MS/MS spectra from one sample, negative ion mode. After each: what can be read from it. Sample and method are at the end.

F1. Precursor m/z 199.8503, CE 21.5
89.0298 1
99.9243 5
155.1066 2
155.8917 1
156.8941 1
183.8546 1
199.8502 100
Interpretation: Reads as inorganic or metal-containing ion. Confidence 0.80. RT = 3.0 min

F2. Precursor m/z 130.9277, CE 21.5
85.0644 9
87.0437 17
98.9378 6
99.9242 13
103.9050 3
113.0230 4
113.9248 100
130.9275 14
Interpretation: Reads as inorganic or metal-containing ion. Confidence 0.80. RT = 3.0 min

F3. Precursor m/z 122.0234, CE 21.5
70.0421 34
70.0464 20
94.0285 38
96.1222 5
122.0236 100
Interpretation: Reads as inorganic or metal-containing ion. A better scan would help confirm this. Confidence 0.78. RT = 3.0 min

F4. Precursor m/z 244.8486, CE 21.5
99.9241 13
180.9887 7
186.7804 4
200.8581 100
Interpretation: Reads as inorganic or metal-containing ion. A better scan would help confirm this. Confidence 0.78. RT = 3.0 min

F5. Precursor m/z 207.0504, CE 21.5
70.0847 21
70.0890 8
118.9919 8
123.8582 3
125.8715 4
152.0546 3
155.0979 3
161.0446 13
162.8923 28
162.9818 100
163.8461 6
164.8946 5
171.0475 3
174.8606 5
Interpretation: Reads as inorganic or metal-containing ion. Confidence 0.80. The spectrum may be mixed. RT = 3.0 min

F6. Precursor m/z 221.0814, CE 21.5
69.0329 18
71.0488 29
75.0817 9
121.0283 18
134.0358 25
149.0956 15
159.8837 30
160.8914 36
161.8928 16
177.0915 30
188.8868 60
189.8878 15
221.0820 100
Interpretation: Tentatively Monobutyl phthalate, CCCCOC(=O)c1ccccc1C(=O)O (C12H14O4, [M-H]-). RT = 3.0 min

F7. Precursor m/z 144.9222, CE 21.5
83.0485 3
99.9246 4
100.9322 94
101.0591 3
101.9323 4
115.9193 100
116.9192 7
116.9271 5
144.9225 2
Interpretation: Reads as inorganic or metal-containing ion. Confidence 0.80. RT = 3.0 min

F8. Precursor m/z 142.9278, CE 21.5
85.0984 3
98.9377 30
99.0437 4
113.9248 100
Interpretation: Reads as inorganic or metal-containing ion. Confidence 0.65. RT = 3.0 min

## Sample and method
Organism or sample type: Solanum lycopersicum
Mass spectrometer: Thermo Q Exactive Plus Orbitrap
Sample metadata: treatment: control (no waterlogging); material: roots; method: C30 reversed phase, negative mode; extract: isopropanol/chloroform/methanol lipid extraction; strain: Moneymaker; chromatography: Reversed phase; Thermo Accucore C30 (150 x 2.1mm,2.6um)
Data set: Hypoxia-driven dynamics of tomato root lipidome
